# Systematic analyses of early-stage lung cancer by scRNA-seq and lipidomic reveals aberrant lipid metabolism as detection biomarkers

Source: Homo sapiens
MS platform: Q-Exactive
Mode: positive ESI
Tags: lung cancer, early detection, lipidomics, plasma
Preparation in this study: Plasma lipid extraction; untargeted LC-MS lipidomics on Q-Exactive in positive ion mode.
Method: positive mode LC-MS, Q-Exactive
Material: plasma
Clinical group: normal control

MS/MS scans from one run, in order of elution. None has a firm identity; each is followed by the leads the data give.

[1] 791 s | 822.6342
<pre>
86.097  0.204 (C5H12N+)
125.000  0.106 (C2H6O4P+)
184.074  1.000 (C5H15NO4P+)
185.077  0.074
236.149  0.041
764.641  0.046
822.636  0.058 (C48H89NO7P+ (precursor))
</pre>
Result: Likely the lipid PC O-40:5 (C48H88NO7P, [M+H]+). (p = 0.88)

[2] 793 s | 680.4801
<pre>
57.071  0.310 (C4H9+ from *C(C)(C)C)
313.273  0.494
327.080  0.368 (C18H16O4P+)
383.141  0.478 (C22H24O4P+)
439.203  0.591 (C26H32O4P+)
495.267  1.000 (C30H40O4P+ (C12H27N lost))
551.328  0.416 (C34H48O4P+ (C8H19N lost))
607.396  0.300 (C38H56O4P+ (C4H11N lost))
645.505  0.315
663.454  0.646 (C42H64O4P+ (NH3 lost))
</pre>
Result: Likely Tris(2,4-di-tert-butylphenyl)phosphate, CC(C)(C)c1ccc(OP(=O)(Oc2ccc(C(C)(C)C)cc2C(C)(C)C)Oc2ccc(C(C)(C)C)cc2C(C)(C)C)c(C(C)(C)C)c1 (C42H63O4P, [M+NH4]+). Likely class: Organic phosphoric acids and derivatives. (p = 0.79).
Possible structures for C42H63O4P [M+NH4]+ (probability): Tris(2,4-di-tert-butylphenyl)phosphate, CC(C)(C)c1ccc(OP(=O)(Oc2ccc(C(C)(C)C)cc2C(C)(C)C)Oc2ccc(C(C)(C)C)cc2C(C)(C)C)c(C(C)(C)C)c1 0.79; none of these 0.21

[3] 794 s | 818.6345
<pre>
86.097  0.170 (C5H12N+)
125.000  0.073
184.074  1.000
185.077  0.046
361.274  0.087
760.586  0.167
761.590  0.059
</pre>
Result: Best ion formula, uncertain: C47H90NNaO6P+. This ion alone may not settle the call. (p = 0.90)

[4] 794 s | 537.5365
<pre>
88.113  0.050 (C5H14N+)
281.296  0.249 (C18H37N2+)
282.279  1.000 (C18H36NO+)
283.283  0.125
299.306  0.140 (C18H39N2O+)
537.537  0.212 (C34H69N2O2+ (precursor))
</pre>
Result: Tentatively N-[2-(hexadecanoylamino)ethyl]hexadecanamide, CCCCCCCCCCCCCCCC(=O)NCCNC(=O)CCCCCCCCCCCCCCC or a related isomer (C34H68N2O2, [M+H]+). Likely class: Fatty Acyls. (p = 0.68).
Possible structures for C34H68N2O2 [M+H]+ (probability): N-[2-(hexadecanoylamino)ethyl]hexadecanamide, CCCCCCCCCCCCCCCC(=O)NCCNC(=O)CCCCCCCCCCCCCCC 0.68; none of these 0.32

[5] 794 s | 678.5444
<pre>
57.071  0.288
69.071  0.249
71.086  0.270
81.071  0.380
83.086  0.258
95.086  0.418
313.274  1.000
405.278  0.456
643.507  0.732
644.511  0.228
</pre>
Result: Neutral losses: H2O + NH3 to 643.507. Small ions: 95.086 C7H11+, 83.086 C6H11+, 81.071 C6H9+, 71.086 C5H11+, 69.071 C5H9+, 57.071 C4H9+.

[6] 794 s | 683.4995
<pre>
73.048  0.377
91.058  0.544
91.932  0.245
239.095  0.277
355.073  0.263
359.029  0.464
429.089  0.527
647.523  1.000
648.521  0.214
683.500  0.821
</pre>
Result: Neutral losses: HCl to 647.523.

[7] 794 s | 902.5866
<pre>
81.071  0.075 (C6H9+)
86.097  0.537 (C5H12N+)
91.931  0.215
95.086  0.073 (C7H11+)
146.982  0.812 (C2H5NaO4P+)
184.074  0.740
651.533  0.296
652.535  0.073
834.599  1.000
835.602  0.391
</pre>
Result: Best ion formula, uncertain: C49H86NNaO10P+. This ion alone may not settle the call. (p = 0.89)

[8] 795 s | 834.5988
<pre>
71.074  0.097
81.071  0.100 (C6H9+)
86.097  0.680 (C5H12N+)
95.086  0.114 (C7H11+)
125.000  0.094
146.982  1.000 (C2H5NaO4P+)
184.074  0.864
651.533  0.224
775.525  0.187 (C43H77NaO8P+ (C3H9N lost))
834.599  0.736 (C46H86NNaO8P+ (precursor))
</pre>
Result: C46H86NNaO8P+; most likely C46H86NO8P as [M+Na]+. No structure assigned. Likely class: Glycerophospholipids. (p = 0.84)

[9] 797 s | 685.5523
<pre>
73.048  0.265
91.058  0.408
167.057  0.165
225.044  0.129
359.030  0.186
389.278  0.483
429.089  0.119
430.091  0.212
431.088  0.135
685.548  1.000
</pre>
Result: No annotation.

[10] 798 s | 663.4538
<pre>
91.932  0.218
131.082  0.586
327.079  0.520 (C18H16O4P+)
367.297  0.233 (C19H44O4P+)
383.142  0.458 (C22H24O4P+)
439.203  0.643 (C26H32O4P+)
495.267  1.000 (C30H40O4P+ (C12H24 lost))
551.331  0.522 (C34H48O4P+ (C8H16 lost))
607.394  0.508 (C38H56O4P+ (C4H8 lost))
663.460  0.544 (C42H64O4P+ (precursor))
</pre>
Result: Likely Tris(2,4-di-tert-butylphenyl)phosphate, CC(C)(C)c1ccc(OP(=O)(Oc2ccc(C(C)(C)C)cc2C(C)(C)C)Oc2ccc(C(C)(C)C)cc2C(C)(C)C)c(C(C)(C)C)c1 (C42H63O4P, [M+H]+). Likely class: Organic phosphoric acids and derivatives. (p = 0.70).
Possible structures for C42H63O4P [M+H]+ (probability): Tris(2,4-di-tert-butylphenyl)phosphate, CC(C)(C)c1ccc(OP(=O)(Oc2ccc(C(C)(C)C)cc2C(C)(C)C)Oc2ccc(C(C)(C)C)cc2C(C)(C)C)c(C(C)(C)C)c1 0.70; none of these 0.30

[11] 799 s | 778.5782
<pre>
57.071  0.153 (C4H9+)
59.061  0.119
71.086  0.161 (C5H11+)
85.102  0.131 (C6H13+)
91.933  0.138
102.128  0.105 (C6H16N+)
116.144  1.000 (C7H18N+)
184.074  0.625 (C5H15NO4P+)
637.557  0.256
638.557  0.106
</pre>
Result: Ion formula C45H81NO7P+; adduct and structure open. Likely class: Glycerophospholipids. A better scan would help confirm this. (p = 0.91)

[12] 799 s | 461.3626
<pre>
57.071  0.652 (C4H9+)
59.061  0.876
71.086  0.858 (C5H11+)
83.086  0.041 (C6H11+)
85.102  1.000 (C6H13+)
99.117  0.048 (C7H15+)
149.024  0.878 (C8H5O3+)
153.958  0.044
318.046  0.040
459.492  0.045
</pre>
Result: Tentatively CC(C)CCCCCCCCOC(=O)c1ccccc1C(=O)OCCCCCCCC(C)C or a related isomer (C29H48O4, [M+H]+). Likely class: Benzene and substituted derivatives. (p = 0.51).
Possible structures for C29H48O4 [M+H]+ (probability): CC(C)CCCCCCCCOC(=O)c1ccccc1C(=O)OCCCCCCCC(C)C 0.10; 1-O-decyl 2-O-undecyl benzene-1,2-dicarboxylate, CCCCCCCCCCCOC(=O)c1ccccc1C(=O)OCCCCCCCCCC 0.08; CC(C)CCCCCCCCCCOC(=O)c1ccccc1C(=O)OCCCCCC(C)C 0.05; 1-O-decyl 2-O-(9-methyldecyl) benzene-1,2-dicarboxylate, CCCCCCCCCCOC(=O)c1ccccc1C(=O)OCCCCCCCCC(C)C 0.04; 2-O-(8-methylnonyl) 1-O-undecyl benzene-1,2-dicarboxylate, CCCCCCCCCCCOC(=O)c1ccccc1C(=O)OCCCCCCCC(C)C 0.03; none of these 0.70

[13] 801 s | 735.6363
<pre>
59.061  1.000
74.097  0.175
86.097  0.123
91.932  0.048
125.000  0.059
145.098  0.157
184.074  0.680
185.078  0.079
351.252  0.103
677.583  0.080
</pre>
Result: Small ions: 145.098 C6H13N2O2+, 86.097 C5H12N+, 74.097 C4H12N+, 59.061 C2H7N2+.

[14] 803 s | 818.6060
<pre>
57.071  0.066 (C4H9+)
71.086  0.104 (C5H11+)
85.102  0.058 (C6H13+)
86.097  0.264 (C5H12N+)
125.000  0.059 (C2H6O4P+)
146.982  0.164
184.074  1.000 (C5H15NO4P+)
759.535  0.080 (C45H76O7P+ (C3H9N lost))
760.590  0.135
818.610  0.147 (C48H85NO7P+ (precursor))
</pre>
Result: Likely the lipid PC O-40:7 (C48H84NO7P, [M+H]+). A better scan would help confirm this. (p = 0.70)

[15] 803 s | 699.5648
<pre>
59.061  0.183 (C2H7N2+)
69.071  0.027 (C5H9+)
88.113  0.032 (C5H14N+)
114.941  0.024
135.103  0.025 (C6H15O3+)
330.137  0.035
403.294  0.579 (C22H40N2NaO3+)
404.296  0.036
699.567  1.000 (C41H76N2NaO5+ (precursor))
</pre>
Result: Tentatively CCCCCCCC=CC(CCCCCCC(=O)NC(CCCN)C(=O)O)OC(=O)CCCCCCCC=CCCCCCCCCC or a related isomer (C41H76N2O5, [M+Na]+). Likely class: Fatty Acyls. (p = 0.51).
Possible structures for C41H76N2O5 [M+Na]+ (probability): CCCCCCCC=CC(CCCCCCC(=O)NC(CCCN)C(=O)O)OC(=O)CCCCCCCC=CCCCCCCCCC 0.33; none of these 0.67

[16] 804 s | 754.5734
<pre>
57.034  0.243 (C3H5O+)
57.071  0.466 (C4H9+)
59.061  0.262
71.086  0.551 (C5H11+)
85.102  0.350 (C6H13+)
88.113  0.388 (C5H14N+)
91.928  0.216
184.074  0.234 (C5H15NO4P+)
613.558  1.000 (C41H73O3+ (C2H8NO4P lost))
614.557  0.312 (C40H72NO3+ (C3H9O4P lost))
</pre>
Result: Best ion formula, uncertain: C43H81NO7P+. Likely class: Glycerophospholipids. (p = 0.88)

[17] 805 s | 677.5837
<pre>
59.061  0.125 (C2H7N2+)
82.066  0.134 (C5H8N+)
88.113  0.049 (C5H14N+)
91.932  0.146
100.076  0.106 (C5H10NO+)
145.098  1.000 (C6H13N2O2+)
363.303  0.040 (C22H39N2O2+)
381.312  0.344 (C22H41N2O3+)
399.322  0.058 (C22H43N2O4+)
677.583  0.057 (C41H77N2O5+ (precursor))
</pre>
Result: Best ion formula, uncertain: C41H77N2O5+. This ion alone may not settle the call. (p = 0.83)

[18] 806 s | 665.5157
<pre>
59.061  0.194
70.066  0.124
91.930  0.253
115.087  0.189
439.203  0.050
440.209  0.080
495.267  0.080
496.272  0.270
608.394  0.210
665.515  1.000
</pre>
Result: Small ions: 115.087 C5H11N2O+, 70.066 C4H8N+, 59.061 C2H7N2+. Often a marker: 70.066 (proline immonium); isomers are possible.

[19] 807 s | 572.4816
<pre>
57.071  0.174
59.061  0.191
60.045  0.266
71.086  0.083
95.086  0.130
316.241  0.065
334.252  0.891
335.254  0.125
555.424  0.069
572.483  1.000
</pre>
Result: Formula candidates: C33H67NO4P+ (76% of fragment height). Under C33H67NO4P+: main product ions: 334.252 C17H37NO3P+, 95.086 C7H11+, 71.086 C5H11+, 60.045 C2H6NO+, 57.071 C4H9+.

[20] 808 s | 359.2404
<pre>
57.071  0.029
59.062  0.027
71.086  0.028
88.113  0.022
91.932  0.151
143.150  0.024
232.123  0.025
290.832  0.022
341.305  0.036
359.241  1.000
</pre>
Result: Ion formula C17H36NaO6+; adduct and structure open. This ion alone may not settle the call.

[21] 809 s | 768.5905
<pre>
57.071  0.125 (C4H9+)
59.061  0.169
69.071  0.167 (C5H9+)
71.086  0.137 (C5H11+)
81.071  0.128 (C6H9+)
86.097  0.333 (C5H12N+)
91.928  0.126
146.982  0.142
184.074  1.000 (C5H15NO4P+)
768.593  0.298 (C44H83NO7P+ (precursor))
</pre>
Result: Best ion formula, uncertain: C44H83NO7P+. Likely class: Glycerophospholipids. (p = 0.85)

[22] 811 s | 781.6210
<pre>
86.097  0.647 (C5H12N+)
118.123  0.099 (C6H16NO+)
125.000  0.083
146.982  0.545
184.074  1.000
598.555  0.475
599.555  0.130
722.551  0.362 (C40H78NNaO6P+ (C3H9N lost))
723.542  0.090 (C39H77N2NaO6P+ (C4H10 lost))
781.622  0.590 (C43H87N2NaO6P+ (precursor))
</pre>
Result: Best ion formula, uncertain: C43H87N2NaO6P+. (p = 0.75)

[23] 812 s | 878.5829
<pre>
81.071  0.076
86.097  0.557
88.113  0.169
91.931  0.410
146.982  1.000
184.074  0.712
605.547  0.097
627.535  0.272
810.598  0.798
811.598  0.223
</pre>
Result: Small ions: 88.113 C5H14N+, 86.097 C5H12N+, 81.071 C6H9+.

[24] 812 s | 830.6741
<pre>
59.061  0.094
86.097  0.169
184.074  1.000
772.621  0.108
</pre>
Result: Small ions: 86.097 C5H12N+, 59.061 C2H7N2+.

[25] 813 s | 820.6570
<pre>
59.061  0.045
86.097  0.173 (C5H12N+)
125.000  0.087
184.074  1.000
762.605  0.147
</pre>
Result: Best ion formula, uncertain: C47H92NNaO6P+. This ion alone may not settle the call. (p = 0.85)

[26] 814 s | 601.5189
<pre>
67.055  0.512 (C5H7+)
69.071  0.288 (C5H9+)
81.071  0.508 (C6H9+)
83.086  0.229 (C6H11+)
91.931  0.144
93.071  0.166 (C7H9+)
95.086  0.585 (C7H11+)
109.102  0.193 (C8H13+)
121.102  0.171 (C9H13+)
601.521  1.000 (C39H69O4+ (precursor))
</pre>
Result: C39H69O4+; most likely C39H70O5 as [M+H-H2O]+. No structure assigned. Likely class: Glycerolipids. (p = 0.90)

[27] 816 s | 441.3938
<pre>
57.071  0.269 (C4H9+)
59.061  1.000
71.086  0.394 (C5H11+)
85.102  0.174 (C6H13+)
91.928  0.115
91.934  0.172
101.060  0.343 (C5H9O2+)
111.044  0.305 (C6H7O2+)
129.055  0.319 (C6H9O3+)
147.066  0.245 (C6H11O4+)
</pre>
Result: C27H53O4+; most likely C27H52O4 as [M+H]+. No structure assigned. Likely class: Fatty Acyls. (p = 0.89).
Possible structures for C27H52O4 [M+H]+ (probability): CCCCCCCCCCCCCOC(=O)CCCCC(=O)OCCCCCCCC (in silico) 0.14; none of these 0.86

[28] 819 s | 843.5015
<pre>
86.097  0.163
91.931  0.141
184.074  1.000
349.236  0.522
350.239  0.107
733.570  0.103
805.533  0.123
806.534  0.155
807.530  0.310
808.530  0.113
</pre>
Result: Neutral losses: HCl to 807.530. Small ions: 86.097 C5H12N+.

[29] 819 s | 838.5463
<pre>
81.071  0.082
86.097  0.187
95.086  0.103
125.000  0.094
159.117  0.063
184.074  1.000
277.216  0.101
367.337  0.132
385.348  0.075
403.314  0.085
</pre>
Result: Small ions: 95.086 C7H11+, 86.097 C5H12N+, 81.071 C6H9+.

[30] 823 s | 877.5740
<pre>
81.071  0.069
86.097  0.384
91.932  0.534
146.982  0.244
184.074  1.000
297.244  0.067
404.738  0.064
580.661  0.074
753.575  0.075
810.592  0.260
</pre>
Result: Small ions: 86.097 C5H12N+, 81.071 C6H9+.

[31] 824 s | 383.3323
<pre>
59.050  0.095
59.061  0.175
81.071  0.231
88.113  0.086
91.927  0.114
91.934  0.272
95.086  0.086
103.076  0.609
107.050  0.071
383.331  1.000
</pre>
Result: Best ion formula, uncertain: C27H43O+. This spectrum alone may not be enough to confirm it.

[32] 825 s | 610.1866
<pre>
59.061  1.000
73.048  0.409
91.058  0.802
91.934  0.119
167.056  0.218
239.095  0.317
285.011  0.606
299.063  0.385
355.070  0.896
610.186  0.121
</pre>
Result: Reads as siloxane background ion. (p = 0.95)

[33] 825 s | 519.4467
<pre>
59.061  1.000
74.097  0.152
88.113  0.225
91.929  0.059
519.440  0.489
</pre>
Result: Small ions: 88.113 C5H14N+, 74.097 C4H12N+, 59.061 C2H7N2+.

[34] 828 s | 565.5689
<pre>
91.933  0.056
281.296  0.201 (C18H37N2+)
282.280  1.000 (C18H36NO+)
283.283  0.101
299.306  0.147 (C18H39N2O+)
309.327  0.210 (C20H41N2+)
310.311  0.913 (C20H40NO+)
311.316  0.132
327.337  0.118 (C20H43N2O+)
565.568  0.409 (C36H73N2O2+ (precursor))
</pre>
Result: Likely N-[2-(hexadecanoylamino)ethyl]octadecanamide, CCCCCCCCCCCCCCCCCC(=O)NCCNC(=O)CCCCCCCCCCCCCCC or a close isomer (C36H72N2O2, [M+H]+). Likely class: Fatty Acyls. (p = 0.73).
Possible structures for C36H72N2O2 [M+H]+ (probability): N-[2-(hexadecanoylamino)ethyl]octadecanamide, CCCCCCCCCCCCCCCCCC(=O)NCCNC(=O)CCCCCCCCCCCCCCC 0.73; none of these 0.27
